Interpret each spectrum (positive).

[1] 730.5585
89.057; 17 | 133.093; 20 | 173.142; 18 | 184.083; 100 (C5H14NO6+) | 371.159; 21 | 406.324; 94 | 407.328; 18 | 446.345; 19 (C24H48NO6+) | 502.353; 23 (C30H48NO5+) | 575.514; 86
Result: Best ion formula, uncertain: C44H76NO7+. It comes off at 617 s.

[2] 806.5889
184.083; 100 (C5H14NO6+) | 185.086; 8 | 406.324; 7 | 502.353; 12 (C30H48NO5+) | 504.365; 7 (C30H50NO5+) | 520.367; 7 (C30H50NO6+) | 522.380; 10 (C30H52NO6+) | 701.554; 8 (C47H73O4+) | 804.660; 61
Result: Best ion formula, uncertain: C50H80NO7+. It comes off at 623 s.

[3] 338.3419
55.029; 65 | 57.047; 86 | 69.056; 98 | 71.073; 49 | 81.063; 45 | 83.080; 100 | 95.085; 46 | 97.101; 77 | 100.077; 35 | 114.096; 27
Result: Best ion formula, uncertain: C22H44NO+. This scan alone may not settle the call. Much of the strong signal is not assigned to this ion. It comes off at 640 s.

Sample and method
Organism: Taonia atomaria
Acquired on: LCMS-qTOF
Preparation in this study: Algal surface extracted for 5 s in methanol; analysed by LC-qTOF mass spectrometry.
Extract: methanol, 5 s surface dip
Material: algal surface extract
Title: Taonia atomaria EMPREINTES project
